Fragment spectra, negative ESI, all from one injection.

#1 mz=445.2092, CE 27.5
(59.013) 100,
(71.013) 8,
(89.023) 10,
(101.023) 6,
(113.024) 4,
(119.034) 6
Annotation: Tentative composition C21H33O10-. The call may need more than this one scan.

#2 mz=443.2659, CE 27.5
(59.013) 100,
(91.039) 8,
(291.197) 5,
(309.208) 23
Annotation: Tentative formulas, best first: C24H35N4O4-, score 0.42.

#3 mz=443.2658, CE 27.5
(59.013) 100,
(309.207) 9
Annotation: Tentative formulas, best first: C24H35N4O4-, score 0.31.

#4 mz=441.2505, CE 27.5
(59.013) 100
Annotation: Tentative composition C23H37O8-.

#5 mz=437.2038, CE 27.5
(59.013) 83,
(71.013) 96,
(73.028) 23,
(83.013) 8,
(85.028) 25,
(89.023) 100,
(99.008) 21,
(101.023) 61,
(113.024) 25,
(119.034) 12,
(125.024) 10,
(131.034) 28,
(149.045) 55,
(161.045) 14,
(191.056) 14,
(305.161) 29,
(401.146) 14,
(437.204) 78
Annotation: Losses from the precursor: C5H8O4 to 305.161. Tentative formulas, best first: C20H29N4O7-, score 0.22.

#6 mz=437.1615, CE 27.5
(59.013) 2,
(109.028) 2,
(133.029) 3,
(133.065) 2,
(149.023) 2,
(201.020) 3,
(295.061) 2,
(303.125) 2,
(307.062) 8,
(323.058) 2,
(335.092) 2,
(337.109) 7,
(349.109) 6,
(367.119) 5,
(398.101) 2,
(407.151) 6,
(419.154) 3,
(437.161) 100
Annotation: Losses from the precursor: CH2O to 407.151.

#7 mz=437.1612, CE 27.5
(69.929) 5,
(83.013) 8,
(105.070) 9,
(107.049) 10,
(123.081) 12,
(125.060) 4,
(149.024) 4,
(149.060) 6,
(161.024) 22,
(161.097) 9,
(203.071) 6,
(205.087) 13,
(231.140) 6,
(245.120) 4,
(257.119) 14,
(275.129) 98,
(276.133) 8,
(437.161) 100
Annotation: Tentative composition C25H25O7-. (p = 0.83).
Annotated peaks: 107.049 = C7H7O-; 123.081 = C8H11O-; 125.060 = C7H9O2-; 149.024 = C8H5O3-; 149.060 = C9H9O2-; 161.024 = C9H5O3-; 161.097 = C11H13O-; 203.071 = C12H11O3-; 205.087 = C12H13O3-; 231.140 = C15H19O2-; 257.119 = C16H17O3-; 275.129 = C16H19O4-; 437.161 = C25H25O7- precursor

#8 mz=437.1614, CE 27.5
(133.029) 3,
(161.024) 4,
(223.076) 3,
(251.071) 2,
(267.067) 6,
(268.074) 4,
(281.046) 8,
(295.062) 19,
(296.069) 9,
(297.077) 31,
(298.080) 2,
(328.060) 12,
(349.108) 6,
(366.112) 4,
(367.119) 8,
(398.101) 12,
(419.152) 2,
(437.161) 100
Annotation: Tentative composition C25H25O7-. (p = 0.76).
Chance of each structure for C25H26O7 [M-H]-: C=C(C)C(O)Cc1cc(-c2cc(=O)c3c(O)c(CC(O)C(=C)C)c(O)cc3o2)ccc1O (0.19); C=C(C)C(O)Cc1cc(-c2cc(=O)c3c(O)cc(O)cc3o2)cc(CC(O)C(=C)C)c1O (0.16); C=C(C)C(O)Cc1cc(-c2coc3cc(O)c(CC(O)C(=C)C)c(O)c3c2=O)ccc1O (0.03); not listed (0.62)
Annotated peaks: 133.029 = C8H5O2-; 161.024 = C9H5O3-; 223.076 = C15H11O2-; 251.071 = C16H11O3-; 267.067 = C16H11O4-; 268.074 = C16H12O4-•; 281.046 = C16H9O5-; 295.062 = C17H11O5-; 296.069 = C17H12O5-•; 297.077 = C17H13O5-; 328.060 = C17H12O7-•; 349.108 = C21H17O5-; 366.112 = C21H18O6-•; 367.119 = C21H19O6-; 419.152 = C25H23O6-; 437.161 = C25H25O7- precursor

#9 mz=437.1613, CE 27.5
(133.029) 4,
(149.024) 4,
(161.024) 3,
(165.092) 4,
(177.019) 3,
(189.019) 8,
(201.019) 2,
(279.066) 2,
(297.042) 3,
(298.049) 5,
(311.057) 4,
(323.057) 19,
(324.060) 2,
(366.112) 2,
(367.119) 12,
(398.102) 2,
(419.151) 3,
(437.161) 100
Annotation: Tentatively C=C(C)C(O)Cc1c(O)c(CC=C(C)C)c2occ(-c3ccc(O)cc3O)c(=O)c2c1O or a related isomer (C25H26O7, [M-H]-). Class: Isoflavonoids. (p = 0.50).
Annotated peaks: 133.029 = C8H5O2-; 149.024 = C8H5O3-; 161.024 = C9H5O3-; 165.092 = C10H13O2-; 177.019 = C9H5O4-; 279.066 = C17H11O4-; 297.042 = C16H9O6-; 298.049 = C16H10O6-•; 311.057 = C17H11O6-; 323.057 = C18H11O6-; 366.112 = C21H18O6-•; 367.119 = C21H19O6-; 419.151 = C25H23O6-; 437.161 = C25H25O7- precursor

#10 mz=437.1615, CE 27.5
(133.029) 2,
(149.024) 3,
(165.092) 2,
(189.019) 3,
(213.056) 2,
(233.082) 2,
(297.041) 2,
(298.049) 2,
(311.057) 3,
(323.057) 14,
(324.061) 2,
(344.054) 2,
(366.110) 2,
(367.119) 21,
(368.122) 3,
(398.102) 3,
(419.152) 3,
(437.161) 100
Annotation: Tentatively C=C(C)C(O)Cc1c(O)c(CC=C(C)C)c2occ(-c3ccc(O)cc3O)c(=O)c2c1O or a related isomer (C25H26O7, [M-H]-). Class: Isoflavonoids. (p = 0.50).
Annotated peaks: 133.029 = C8H5O2-; 149.024 = C8H5O3-; 165.092 = C10H13O2-; 213.056 = C13H9O3-; 233.082 = C13H13O4-; 297.041 = C16H9O6-; 311.057 = C17H11O6-; 323.057 = C18H11O6-; 366.110 = C21H18O6-•; 367.119 = C21H19O6-; 419.152 = C25H23O6-; 437.161 = C25H25O7- precursor

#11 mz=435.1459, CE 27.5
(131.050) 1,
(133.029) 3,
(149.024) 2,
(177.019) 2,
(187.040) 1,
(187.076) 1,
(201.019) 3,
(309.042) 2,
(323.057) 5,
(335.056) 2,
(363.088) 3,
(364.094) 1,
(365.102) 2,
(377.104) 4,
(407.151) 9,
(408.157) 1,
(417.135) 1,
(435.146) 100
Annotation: Tentative composition C25H23O7-. (p = 0.80).
Annotated peaks: 131.050 = C9H7O-; 133.029 = C8H5O2-; 149.024 = C8H5O3-; 177.019 = C9H5O4-; 187.040 = C11H7O3-; 187.076 = C12H11O2-; 323.057 = C18H11O6-; 335.056 = C19H11O6-; 363.088 = C21H15O6-; 365.102 = C21H17O6-; 377.104 = C22H17O6-; 407.151 = C24H23O6-; 417.135 = C25H21O6-; 435.146 = C25H23O7- precursor

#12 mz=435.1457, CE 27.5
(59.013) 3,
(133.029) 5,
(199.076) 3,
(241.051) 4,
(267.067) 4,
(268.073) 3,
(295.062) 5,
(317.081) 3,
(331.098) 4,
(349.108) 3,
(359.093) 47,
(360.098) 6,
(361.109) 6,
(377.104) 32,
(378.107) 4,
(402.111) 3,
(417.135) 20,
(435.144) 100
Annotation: Tentative composition C25H23O7-. (p = 0.86).
Annotated peaks: 133.029 = C8H5O2-; 199.076 = C13H11O2-; 241.051 = C14H9O4-; 267.067 = C16H11O4-; 295.062 = C17H11O5-; 317.081 = C20H13O4-; 331.098 = C21H15O4-; 349.108 = C21H17O5-; 359.093 = C22H15O5-; 361.109 = C22H17O5-; 377.104 = C22H17O6-; 417.135 = C25H21O6-; 435.144 = C25H23O7- precursor

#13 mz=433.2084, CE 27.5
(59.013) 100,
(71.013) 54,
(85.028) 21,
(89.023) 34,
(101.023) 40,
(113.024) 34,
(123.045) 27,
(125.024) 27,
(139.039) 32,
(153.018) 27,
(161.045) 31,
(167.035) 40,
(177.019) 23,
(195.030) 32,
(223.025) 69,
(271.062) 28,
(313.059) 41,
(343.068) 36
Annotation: Ion formula C20H33O10-; adduct and structure open. (p = 0.90).
Annotated peaks: 113.024 = C5H5O3-; 123.045 = C7H7O2-; 125.024 = C6H5O3-; 139.039 = C7H7O3-; 153.018 = C7H5O4-; 161.045 = C6H9O5-; 167.035 = C8H7O4-; 177.019 = C9H5O4-; 195.030 = C9H7O5-; 223.025 = C10H7O6-

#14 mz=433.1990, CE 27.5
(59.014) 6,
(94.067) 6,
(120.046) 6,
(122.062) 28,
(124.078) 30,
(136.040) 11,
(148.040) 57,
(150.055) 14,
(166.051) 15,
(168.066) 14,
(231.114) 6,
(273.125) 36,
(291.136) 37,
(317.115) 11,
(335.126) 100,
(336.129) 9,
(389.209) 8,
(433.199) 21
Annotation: C22H29N2O7-; most likely C22H30N2O7 as [M-H]-. No structure assigned. (p = 0.77).
Annotated peaks: 59.014 = C2H3O2-; 94.067 = C6H8N-; 120.046 = C7H6NO-; 122.062 = C7H8NO-; 124.078 = C7H10NO-; 136.040 = C7H6NO2-; 148.040 = C8H6NO2-; 150.055 = C8H8NO2-; 166.051 = C8H8NO3-; 168.066 = C8H10NO3-; 231.114 = C13H15N2O2-; 273.125 = C15H17N2O3-; 291.136 = C15H19N2O4-; 317.115 = C16H17N2O5-; 335.126 = C16H19N2O6-; 389.209 = C21H29N2O5-; 433.199 = C22H29N2O7- precursor

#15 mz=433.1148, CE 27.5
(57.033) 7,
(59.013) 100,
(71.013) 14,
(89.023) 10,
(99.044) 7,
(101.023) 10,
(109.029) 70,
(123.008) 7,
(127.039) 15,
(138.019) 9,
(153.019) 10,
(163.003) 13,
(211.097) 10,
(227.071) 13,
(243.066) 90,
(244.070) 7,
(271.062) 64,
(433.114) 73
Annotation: Losses from the precursor: C6H10O5 to 271.062. Tentative formulas, best first: C22H17N4O6-, score 0.36.

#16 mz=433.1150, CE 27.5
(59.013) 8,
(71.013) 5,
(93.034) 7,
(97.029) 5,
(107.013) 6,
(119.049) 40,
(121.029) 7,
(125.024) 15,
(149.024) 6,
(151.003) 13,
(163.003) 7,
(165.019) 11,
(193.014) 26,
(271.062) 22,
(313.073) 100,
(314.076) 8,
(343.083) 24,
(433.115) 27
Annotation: [M-H]- of C21H22O10; probably 8-C-Glucosylnaringenin, O=C1CC(c2ccc(O)cc2)Oc2c1c(O)cc(O)c2C1OC(CO)C(O)C(O)C1O or a near isomer. Class: Flavonoids. (p = 0.86).
Chance of each structure for C21H22O10 [M-H]-: Hemiphloin, O=C1CC(c2ccc(O)cc2)Oc2cc(O)c(C3OC(CO)C(O)C(O)C3O)c(O)c21 (0.17); 8-C-Glucosylnaringenin, O=C1CC(c2ccc(O)cc2)Oc2c1c(O)cc(O)c2C1OC(CO)C(O)C(O)C1O (0.13); not listed (0.70)
Annotated peaks: 119.049 = C8H7O-; 121.029 = C7H5O2-; 125.024 = C6H5O3-; 149.024 = C8H5O3-; 165.019 = C8H5O4-; 193.014 = C9H5O5-; 271.062 = C15H11O5-; 313.073 = C17H13O6-; 343.083 = C18H15O7-; 433.115 = C21H21O10- precursor

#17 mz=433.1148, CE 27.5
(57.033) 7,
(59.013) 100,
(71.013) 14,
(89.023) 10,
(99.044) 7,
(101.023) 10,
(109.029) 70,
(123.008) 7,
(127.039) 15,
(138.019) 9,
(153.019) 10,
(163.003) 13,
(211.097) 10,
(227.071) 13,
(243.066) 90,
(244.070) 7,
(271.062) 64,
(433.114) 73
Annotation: Losses from the precursor: C6H10O5 to 271.062. Tentative formulas, best first: C22H17N4O6-, score 0.36.

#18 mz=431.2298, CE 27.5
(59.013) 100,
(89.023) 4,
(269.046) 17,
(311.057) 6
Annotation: Tentative formulas, best first: C22H31N4O5-, score 0.22.

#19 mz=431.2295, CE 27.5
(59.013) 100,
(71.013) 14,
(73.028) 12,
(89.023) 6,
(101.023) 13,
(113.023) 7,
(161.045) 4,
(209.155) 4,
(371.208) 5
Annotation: Tentative formulas, best first: C22H31N4O5-, score 0.39.

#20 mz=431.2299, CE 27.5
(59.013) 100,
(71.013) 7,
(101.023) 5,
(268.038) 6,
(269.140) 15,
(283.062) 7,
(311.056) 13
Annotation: Tentative formulas, best first: C22H31N4O5-, score 0.18.

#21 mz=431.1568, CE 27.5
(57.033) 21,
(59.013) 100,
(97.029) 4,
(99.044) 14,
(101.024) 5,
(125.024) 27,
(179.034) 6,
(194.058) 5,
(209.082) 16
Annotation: Tentative formulas, best first: C20H23N4O7-, score 0.48.

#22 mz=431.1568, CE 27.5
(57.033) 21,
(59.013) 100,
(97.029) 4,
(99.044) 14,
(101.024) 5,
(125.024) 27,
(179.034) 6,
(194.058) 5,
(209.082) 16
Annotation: Tentative formulas, best first: C20H23N4O7-, score 0.48.

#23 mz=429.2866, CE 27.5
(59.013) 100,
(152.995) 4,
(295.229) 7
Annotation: Tentative formulas, best first: C24H37N4O3-, score 0.15.

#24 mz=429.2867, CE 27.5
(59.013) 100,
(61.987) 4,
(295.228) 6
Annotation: Tentative formulas, best first: C24H37N4O3-, score 0.18.

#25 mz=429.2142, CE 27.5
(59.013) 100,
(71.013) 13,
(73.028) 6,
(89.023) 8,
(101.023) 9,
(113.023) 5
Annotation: Tentative formulas, best first: C22H29N4O5-, score 0.39.

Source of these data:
Organism listed for the study: Ormosia hosiei
Mass spectrometer: Q Exactive
Dataset: Reference metabolome of Ormosia hosiei, several tissues, redundant spectra removed
